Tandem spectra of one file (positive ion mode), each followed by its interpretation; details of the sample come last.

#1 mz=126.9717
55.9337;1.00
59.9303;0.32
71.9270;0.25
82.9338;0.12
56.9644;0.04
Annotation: Reads as inorganic or metal-containing ion. A better scan would help confirm this. Confidence 0.75. Observed at 13.7 min.

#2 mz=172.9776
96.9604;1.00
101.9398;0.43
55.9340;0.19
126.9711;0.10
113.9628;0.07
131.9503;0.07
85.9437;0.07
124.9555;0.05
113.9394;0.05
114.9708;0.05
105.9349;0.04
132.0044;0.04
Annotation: Reads as inorganic or metal-containing ion. Confidence 0.80. Observed at 13.7 min.

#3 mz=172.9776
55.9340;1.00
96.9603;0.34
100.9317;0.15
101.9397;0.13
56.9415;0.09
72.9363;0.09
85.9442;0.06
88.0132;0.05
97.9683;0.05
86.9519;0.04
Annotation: Reads as inorganic or metal-containing ion. Confidence 0.80. Observed at 13.7 min.

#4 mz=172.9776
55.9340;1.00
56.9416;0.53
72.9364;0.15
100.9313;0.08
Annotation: Reads as inorganic or metal-containing ion. Confidence 0.80. Observed at 13.7 min.

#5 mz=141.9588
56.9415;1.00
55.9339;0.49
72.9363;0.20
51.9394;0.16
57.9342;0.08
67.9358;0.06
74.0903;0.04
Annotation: Reads as inorganic or metal-containing ion. Confidence 0.80. Observed at 13.7 min.

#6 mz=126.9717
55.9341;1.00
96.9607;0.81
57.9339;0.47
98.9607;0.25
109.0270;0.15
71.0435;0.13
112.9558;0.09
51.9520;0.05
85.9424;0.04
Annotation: Reads as inorganic or metal-containing ion. Confidence 0.80. Observed at 13.7 min.

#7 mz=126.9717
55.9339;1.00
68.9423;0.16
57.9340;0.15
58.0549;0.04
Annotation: Reads as inorganic or metal-containing ion. A better scan would help confirm this. Confidence 0.76. Observed at 13.7 min.

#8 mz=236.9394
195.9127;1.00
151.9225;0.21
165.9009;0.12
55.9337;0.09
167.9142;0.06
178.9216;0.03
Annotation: Reads as inorganic or metal-containing ion. Confidence 0.80. Observed at 13.7 min.

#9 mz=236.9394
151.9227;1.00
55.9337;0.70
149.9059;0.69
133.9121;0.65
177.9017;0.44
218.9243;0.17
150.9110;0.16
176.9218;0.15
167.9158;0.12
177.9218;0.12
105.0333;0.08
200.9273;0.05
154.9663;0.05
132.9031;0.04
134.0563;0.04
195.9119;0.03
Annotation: Reads as inorganic or metal-containing ion. Confidence 0.80. Observed at 13.7 min.

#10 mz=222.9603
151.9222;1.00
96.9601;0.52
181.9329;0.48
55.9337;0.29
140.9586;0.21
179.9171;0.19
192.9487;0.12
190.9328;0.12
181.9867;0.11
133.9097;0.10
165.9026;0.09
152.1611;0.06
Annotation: Reads as inorganic or metal-containing ion. Confidence 0.80. Observed at 13.7 min.

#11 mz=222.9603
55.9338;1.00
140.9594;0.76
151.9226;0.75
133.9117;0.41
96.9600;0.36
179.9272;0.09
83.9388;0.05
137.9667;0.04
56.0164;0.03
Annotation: Reads as inorganic or metal-containing ion. Confidence 0.80. Observed at 13.7 min.

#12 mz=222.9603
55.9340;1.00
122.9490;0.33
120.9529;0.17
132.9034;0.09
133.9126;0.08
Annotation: Reads as inorganic or metal-containing ion. Confidence 0.80. Observed at 13.7 min.

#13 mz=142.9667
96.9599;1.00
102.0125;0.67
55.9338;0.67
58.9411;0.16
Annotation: [M+H]+ of C3H4Cl2O2; best candidate, uncertain: Dalapon, CC(Cl)(Cl)C(=O)O. Some main peaks are unassigned, so the spectrum may be mixed. Observed at 13.7 min.

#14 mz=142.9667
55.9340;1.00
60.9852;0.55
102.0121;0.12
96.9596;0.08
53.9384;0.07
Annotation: Ion formula probably C3H5Cl2O2+. Some main peaks are unassigned, so the spectrum may be mixed. Observed at 13.7 min.

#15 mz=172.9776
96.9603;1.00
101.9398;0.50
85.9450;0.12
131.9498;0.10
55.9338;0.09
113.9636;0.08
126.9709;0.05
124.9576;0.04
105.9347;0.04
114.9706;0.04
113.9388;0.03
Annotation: Reads as inorganic or metal-containing ion. Confidence 0.80. Observed at 13.7 min.

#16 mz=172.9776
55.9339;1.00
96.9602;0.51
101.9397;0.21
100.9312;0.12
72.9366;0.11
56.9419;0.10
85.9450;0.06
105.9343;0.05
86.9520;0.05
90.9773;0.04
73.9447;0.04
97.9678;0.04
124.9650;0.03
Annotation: Reads as inorganic or metal-containing ion. Confidence 0.80. Observed at 13.7 min.

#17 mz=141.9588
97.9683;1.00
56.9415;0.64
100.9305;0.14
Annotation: Reads as inorganic or metal-containing ion. Confidence 0.80. Observed at 13.7 min.

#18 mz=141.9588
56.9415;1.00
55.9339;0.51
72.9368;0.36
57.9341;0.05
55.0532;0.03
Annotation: Reads as inorganic or metal-containing ion. Confidence 0.80. Observed at 13.7 min.

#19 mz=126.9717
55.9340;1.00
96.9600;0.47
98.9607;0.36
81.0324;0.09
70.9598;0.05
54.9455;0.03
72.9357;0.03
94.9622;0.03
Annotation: Reads as inorganic or metal-containing ion. Confidence 0.80. Observed at 13.7 min.

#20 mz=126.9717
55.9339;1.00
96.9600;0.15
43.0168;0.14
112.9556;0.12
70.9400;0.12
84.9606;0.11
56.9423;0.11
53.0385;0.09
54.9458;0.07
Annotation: Ion formula probably C3H5Cl2O+. A better scan would help confirm this. Some main peaks are unassigned, so the spectrum may be mixed. Observed at 13.7 min.

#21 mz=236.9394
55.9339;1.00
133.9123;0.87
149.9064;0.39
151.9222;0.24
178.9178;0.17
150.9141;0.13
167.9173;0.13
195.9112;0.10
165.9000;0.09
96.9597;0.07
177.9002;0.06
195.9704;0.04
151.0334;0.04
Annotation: Reads as inorganic or metal-containing ion. Confidence 0.80. Observed at 13.8 min.

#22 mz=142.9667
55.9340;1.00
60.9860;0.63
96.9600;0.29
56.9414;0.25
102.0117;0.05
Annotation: Ion formula probably C3H5Cl2O2+. Some main peaks are unassigned, so the spectrum may be mixed. Observed at 13.8 min.

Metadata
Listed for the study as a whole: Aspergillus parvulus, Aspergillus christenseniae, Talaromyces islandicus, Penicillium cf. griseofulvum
Acquired on: 6545 Q-TOF LC/MS
Dataset: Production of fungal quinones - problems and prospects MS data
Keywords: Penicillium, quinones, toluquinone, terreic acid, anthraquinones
